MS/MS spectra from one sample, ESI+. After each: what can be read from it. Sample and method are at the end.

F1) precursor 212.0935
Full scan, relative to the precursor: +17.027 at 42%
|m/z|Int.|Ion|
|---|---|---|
|124.087|100||
|70.065|68|C4H8N+|
|96.044|51|C5H6NO+|
|198.076|46|C9H12NO4+ (CH2 lost)|
|124.076|42|C7H10NO+ (C3H4O3 lost)|
|114.055|39|C5H8NO2+ (C5H6O2 lost)|
|184.097|39|C9H14NO3+ (CO lost)|
|109.076|36||
|170.085|33||
|126.056|30|C6H8NO2+ (C4H6O2 lost)|
|83.060|28||
|108.045|28|C6H6NO+|
|122.061|26|C7H8NO+ (C3H6O3 lost)|
|116.071|26|C5H10NO2+ (C5H4O2 lost)|
|152.072|20|C8H10NO2+ (C2H4O2 lost)|
|169.134|18||
|168.065|14|C8H10NO3+ (C2H4O lost)|
|95.060|14||
|109.052|13|C6H7NO+•|
|80.049|13|C5H6N+|
|212.093|12|C10H14NO4+ (precursor)|
|94.065|12|C6H8N+|
|91.054|12|C7H7+|
|125.071|12||
|79.054|11|C6H7+|
|110.071|11||
|121.077|10||
|77.038|10|C6H5+|
Best ion formula, uncertain: C10H14NO4+. (p = 0.61). Observed at 0.4 min.

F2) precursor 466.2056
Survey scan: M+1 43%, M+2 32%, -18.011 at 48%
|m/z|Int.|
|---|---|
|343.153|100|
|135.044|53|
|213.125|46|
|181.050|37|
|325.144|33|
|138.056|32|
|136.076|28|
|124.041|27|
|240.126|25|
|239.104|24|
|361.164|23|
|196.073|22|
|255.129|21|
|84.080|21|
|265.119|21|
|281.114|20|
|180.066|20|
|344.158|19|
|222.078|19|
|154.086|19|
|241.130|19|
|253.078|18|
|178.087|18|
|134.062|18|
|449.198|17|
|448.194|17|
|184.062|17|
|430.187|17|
Losses from the precursor: H2O to 448.194. By mass alone: 124.041 C6H6NO2+, 84.080 C5H10N+. Commonly read as 84.080 (lysine or pipecolate immonium), though other structures fit. No confident formula. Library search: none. Observed at 0.4 min.

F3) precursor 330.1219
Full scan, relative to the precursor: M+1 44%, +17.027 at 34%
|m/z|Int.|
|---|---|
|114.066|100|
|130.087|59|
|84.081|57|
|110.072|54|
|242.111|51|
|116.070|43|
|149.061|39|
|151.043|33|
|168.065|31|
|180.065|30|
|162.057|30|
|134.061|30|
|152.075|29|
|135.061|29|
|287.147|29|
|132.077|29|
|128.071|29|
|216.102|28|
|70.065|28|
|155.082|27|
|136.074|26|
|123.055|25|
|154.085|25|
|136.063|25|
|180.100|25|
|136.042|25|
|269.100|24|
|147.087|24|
By mass alone: 116.070 C5H10NO2+, 84.081 C5H10N+, 70.065 C4H8N+. Commonly read as 84.081 (lysine or pipecolate immonium), 70.065 (proline immonium), though other structures fit. No confident formula. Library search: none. Observed at 0.4 min.

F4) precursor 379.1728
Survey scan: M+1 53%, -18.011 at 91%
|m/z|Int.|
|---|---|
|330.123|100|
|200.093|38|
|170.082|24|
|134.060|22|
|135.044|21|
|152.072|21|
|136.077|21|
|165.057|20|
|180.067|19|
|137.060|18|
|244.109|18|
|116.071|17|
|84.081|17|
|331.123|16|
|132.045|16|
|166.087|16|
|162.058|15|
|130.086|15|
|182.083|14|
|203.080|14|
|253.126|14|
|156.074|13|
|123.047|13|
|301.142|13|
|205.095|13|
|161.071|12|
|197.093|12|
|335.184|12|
By mass alone: 152.072 C8H10NO2+, 136.077 C8H10NO+, 116.071 C5H10NO2+, 84.081 C5H10N+. Commonly read as 136.077 (tyrosine immonium), 84.081 (lysine or pipecolate immonium), though other structures fit. No confident formula. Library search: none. Observed at 0.4 min.

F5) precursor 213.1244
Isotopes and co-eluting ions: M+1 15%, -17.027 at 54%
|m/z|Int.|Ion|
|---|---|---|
|70.065|100|C4H8N+|
|124.087|96||
|114.055|72|C5H8NO2+ (C5H9NO lost)|
|198.077|71||
|124.075|59|C7H10NO+ (C3H7NO2 lost)|
|170.083|41||
|109.076|35|C6H9N2+|
|152.071|35|C8H10NO2+ (C2H7NO lost)|
|184.097|35|C9H14NO3+ (CH3N lost)|
|169.134|34|C9H17N2O+ (CO2 lost)|
|96.044|34|C5H6NO+|
|108.044|33|C6H6NO+|
|126.055|30|C6H8NO2+ (C4H9NO lost)|
|82.065|28|C5H8N+|
|116.071|28|C5H10NO2+ (C5H7NO lost)|
|84.081|26|C5H10N+|
|168.066|25|C8H10NO3+ (C2H7N lost)|
|110.061|24|C6H8NO+|
|122.060|24|C7H8NO+ (C3H9NO2 lost)|
|80.049|24|C5H6N+|
|71.068|22||
|94.065|19|C6H8N+|
|96.068|17||
|150.057|17||
|112.075|16||
|125.070|16||
|110.078|15||
|95.061|15|C5H7N2+|
Best ion formula, uncertain: C10H17N2O3+. The call may need more than this one scan. (p = 0.80). Observed at 0.4 min.
Candidates for C10H16N2O3 [M+H]+, with the chance of each: Pro-Pro, O=C(O)C1CCCN1C(=O)C1CCCN1 0.36; other 0.64

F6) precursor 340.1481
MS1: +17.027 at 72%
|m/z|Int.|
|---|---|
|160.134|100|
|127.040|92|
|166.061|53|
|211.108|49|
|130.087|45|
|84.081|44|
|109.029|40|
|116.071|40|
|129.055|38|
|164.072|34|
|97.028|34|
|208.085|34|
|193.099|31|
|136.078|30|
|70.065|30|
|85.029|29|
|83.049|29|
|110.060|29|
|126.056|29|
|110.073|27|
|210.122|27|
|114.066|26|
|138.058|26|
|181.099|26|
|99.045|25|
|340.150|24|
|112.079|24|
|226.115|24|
By mass alone: 127.040 C6H7O3+, 126.056 C6H8NO2+, 116.071 C5H10NO2+, 114.066 C4H8N3O+, 99.045 C5H7O2+, 85.029 C4H5O2+, 84.081 C5H10N+, 70.065 C4H8N+. Commonly read as 84.081 (lysine or pipecolate immonium), 70.065 (proline immonium), though other structures fit. No confident formula. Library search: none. Observed at 0.4 min.

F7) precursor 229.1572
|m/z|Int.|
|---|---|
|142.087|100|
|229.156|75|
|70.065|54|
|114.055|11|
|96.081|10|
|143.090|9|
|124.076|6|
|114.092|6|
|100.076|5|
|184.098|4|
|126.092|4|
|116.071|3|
No confident formula. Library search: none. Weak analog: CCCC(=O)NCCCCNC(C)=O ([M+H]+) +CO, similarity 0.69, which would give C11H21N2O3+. The spectrum may be mixed. Observed at 0.5 min.

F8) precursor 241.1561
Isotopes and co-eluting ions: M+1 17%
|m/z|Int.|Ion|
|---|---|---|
|241.156|100|C12H21N2O3+ (precursor)|
|114.066|27||
|84.081|23|C5H10N+|
|196.097|21|C10H14NO3+ (C2H7N lost)|
|128.107|13|C7H14NO+|
|109.077|8|C6H9N2+|
|152.072|7|C8H10NO2+ (C4H11NO lost)|
|198.116|6||
|96.044|6|C5H6NO+|
|144.102|6|C7H14NO2+ (C5H7NO lost)|
|70.065|5|C4H8N+|
|168.104|5||
|91.056|4||
|105.070|4|C8H9+|
|110.061|4|C6H8NO+|
|116.072|4||
|77.038|4|C6H5+|
|126.060|4||
|98.097|4|C6H12N+|
|137.076|3||
|80.049|3|C5H6N+|
|224.105|3||
|124.076|3|C7H10NO+|
|108.083|3||
|121.076|3|C7H9N2+|
|98.060|3|C5H8NO+|
|106.065|3|C7H8N+|
|134.060|3||
Best ion formula, uncertain: C12H21N2O3+. (p = 0.59). Observed at 0.5 min.
Candidates for C12H20N2O3 [M+H]+, with the chance of each: CC(C)NC1(Cc2cc(CCO)on2)COC1 0.15; CCCNC1(Cc2cc(COC)on2)COC1 0.07; CCCNC1(Cc2cc(CCO)on2)COC1 0.05; CC(C)CNC1(Cc2cc(CO)on2)COC1 0.04; other 0.69

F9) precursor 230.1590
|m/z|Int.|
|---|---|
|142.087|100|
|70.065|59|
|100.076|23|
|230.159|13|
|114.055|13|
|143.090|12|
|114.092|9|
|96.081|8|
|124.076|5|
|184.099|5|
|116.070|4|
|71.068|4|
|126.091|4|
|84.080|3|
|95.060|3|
[M]+ of C11H21N2O3; best candidate, uncertain: Tmap, CC(C(=O)N1CCCC1C(=O)[O-])[N+](C)(C)C. Likely class: Carboxylic acids and derivatives. What was isolated is the M+1 isotope of that ion. (p = 0.65) The spectrum may be mixed. Observed at 0.5 min.

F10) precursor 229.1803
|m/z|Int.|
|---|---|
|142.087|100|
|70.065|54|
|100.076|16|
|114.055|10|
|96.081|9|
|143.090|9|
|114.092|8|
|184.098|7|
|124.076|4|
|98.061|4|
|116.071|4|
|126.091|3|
No confident formula. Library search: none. The spectrum may be mixed. Observed at 0.5 min.

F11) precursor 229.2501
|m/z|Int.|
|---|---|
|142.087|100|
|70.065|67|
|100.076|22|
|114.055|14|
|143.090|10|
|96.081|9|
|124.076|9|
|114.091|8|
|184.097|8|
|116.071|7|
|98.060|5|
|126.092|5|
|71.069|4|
No confident formula. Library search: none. The spectrum may be mixed. Observed at 0.5 min.

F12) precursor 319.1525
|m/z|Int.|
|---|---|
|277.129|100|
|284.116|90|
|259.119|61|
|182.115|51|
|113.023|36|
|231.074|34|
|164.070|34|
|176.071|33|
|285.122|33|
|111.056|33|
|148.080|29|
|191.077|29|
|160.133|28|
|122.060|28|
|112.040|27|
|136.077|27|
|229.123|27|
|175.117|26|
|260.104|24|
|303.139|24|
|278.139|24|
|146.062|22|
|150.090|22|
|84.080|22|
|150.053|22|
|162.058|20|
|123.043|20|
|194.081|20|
Losses from the precursor: H2O + NH3 to 284.116. By mass alone: 112.040 C5H6NO2+, 111.056 C5H7N2O+, 84.080 C5H10N+. Commonly read as 84.080 (lysine or pipecolate immonium), though other structures fit. No confident formula. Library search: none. Observed at 0.5 min.

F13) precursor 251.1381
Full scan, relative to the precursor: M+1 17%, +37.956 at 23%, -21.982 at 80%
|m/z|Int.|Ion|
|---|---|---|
|123.055|100|C6H7N2O+|
|251.139|98|C11H20N2NaO3+ (precursor)|
|84.080|96||
|91.054|76|C7H7+|
|136.062|63||
|107.049|56|C7H7O+|
|122.062|56||
|79.053|56||
|117.069|54|C9H9+|
|133.100|53||
|136.074|52|C6H11NNaO+|
|94.065|51|C6H8N+|
|95.087|51|C7H11+|
|105.070|51|C8H9+|
|126.056|49|C6H8NO2+|
|120.083|44||
|108.045|41|C6H6NO+|
|97.028|41|C5H5O2+|
|95.049|39|C6H7O+|
|163.120|39|C8H16N2Na+ (C3H4O3 lost)|
|123.090|38|C5H12N2Na+|
|148.078|38||
|119.088|35||
|162.058|33||
|163.089|32||
|109.075|32||
|140.070|31|C7H10NO2+|
|124.074|31|C5H11NNaO+|
Best ion formula, uncertain: C11H20N2NaO3+. This ion alone may not settle the call. (p = 0.88). Observed at 0.5 min.

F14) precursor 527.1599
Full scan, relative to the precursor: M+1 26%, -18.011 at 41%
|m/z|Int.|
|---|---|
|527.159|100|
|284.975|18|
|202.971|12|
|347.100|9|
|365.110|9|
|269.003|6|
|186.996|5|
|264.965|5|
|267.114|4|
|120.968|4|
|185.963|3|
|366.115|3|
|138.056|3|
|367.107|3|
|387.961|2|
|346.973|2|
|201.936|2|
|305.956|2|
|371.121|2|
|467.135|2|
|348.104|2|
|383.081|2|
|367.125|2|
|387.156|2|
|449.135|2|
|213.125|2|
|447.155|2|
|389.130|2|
Losses from the precursor: C2H4O2 to 467.135. By mass alone: 138.056 C7H8NO2+. No confident formula. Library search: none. Observed at 0.5 min.

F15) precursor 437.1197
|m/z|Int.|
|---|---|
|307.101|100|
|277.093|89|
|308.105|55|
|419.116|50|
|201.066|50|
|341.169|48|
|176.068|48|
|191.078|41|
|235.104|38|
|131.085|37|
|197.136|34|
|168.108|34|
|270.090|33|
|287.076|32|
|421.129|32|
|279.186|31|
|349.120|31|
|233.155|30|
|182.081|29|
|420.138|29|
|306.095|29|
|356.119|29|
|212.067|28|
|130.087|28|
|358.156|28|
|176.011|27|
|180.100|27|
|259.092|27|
By mass alone: 130.087 C6H12NO2+. No confident formula. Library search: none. Observed at 0.5 min.

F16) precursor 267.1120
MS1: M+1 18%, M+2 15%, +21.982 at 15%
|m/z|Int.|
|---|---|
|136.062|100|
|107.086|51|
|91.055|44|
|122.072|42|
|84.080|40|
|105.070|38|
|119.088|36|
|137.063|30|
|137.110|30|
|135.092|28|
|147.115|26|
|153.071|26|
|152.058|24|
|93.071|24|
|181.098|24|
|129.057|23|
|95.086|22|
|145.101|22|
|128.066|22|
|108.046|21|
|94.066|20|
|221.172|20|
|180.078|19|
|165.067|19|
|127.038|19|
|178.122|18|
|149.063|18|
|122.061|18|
Best ion formula, uncertain: C11H20KN2O3+. This ion alone may not settle the call. Observed at 0.5 min.

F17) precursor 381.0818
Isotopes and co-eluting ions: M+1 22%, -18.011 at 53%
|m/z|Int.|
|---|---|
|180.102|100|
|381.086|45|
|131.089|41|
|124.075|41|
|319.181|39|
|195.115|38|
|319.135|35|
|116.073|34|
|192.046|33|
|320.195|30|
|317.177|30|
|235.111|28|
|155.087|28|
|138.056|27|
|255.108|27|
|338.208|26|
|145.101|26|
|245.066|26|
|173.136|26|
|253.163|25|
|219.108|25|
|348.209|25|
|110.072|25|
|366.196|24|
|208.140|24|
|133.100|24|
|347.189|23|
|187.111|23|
By mass alone: 145.101 C11H13+, 138.056 C7H8NO2+. No confident formula. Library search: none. Observed at 0.5 min.

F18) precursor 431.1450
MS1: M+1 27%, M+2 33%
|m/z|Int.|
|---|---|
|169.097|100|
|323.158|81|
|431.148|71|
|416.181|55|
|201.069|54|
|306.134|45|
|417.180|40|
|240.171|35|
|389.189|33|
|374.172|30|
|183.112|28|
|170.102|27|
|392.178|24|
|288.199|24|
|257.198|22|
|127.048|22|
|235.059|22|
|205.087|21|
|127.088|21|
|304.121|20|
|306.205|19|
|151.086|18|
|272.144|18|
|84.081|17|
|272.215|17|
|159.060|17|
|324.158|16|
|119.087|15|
By mass alone: 127.088 C6H11N2O+, 119.087 C9H11+, 84.081 C5H10N+. Commonly read as 84.081 (lysine or pipecolate immonium), though other structures fit. No confident formula. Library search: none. Observed at 0.5 min.

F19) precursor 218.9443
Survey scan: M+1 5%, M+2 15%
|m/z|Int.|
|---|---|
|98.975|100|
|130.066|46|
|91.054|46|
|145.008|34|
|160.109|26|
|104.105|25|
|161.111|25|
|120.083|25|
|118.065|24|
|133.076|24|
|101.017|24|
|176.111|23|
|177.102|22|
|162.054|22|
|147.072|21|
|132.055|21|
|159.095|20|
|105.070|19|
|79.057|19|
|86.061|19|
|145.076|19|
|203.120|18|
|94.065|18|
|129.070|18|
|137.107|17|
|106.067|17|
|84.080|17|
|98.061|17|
No confident formula. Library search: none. Observed at 0.5 min.

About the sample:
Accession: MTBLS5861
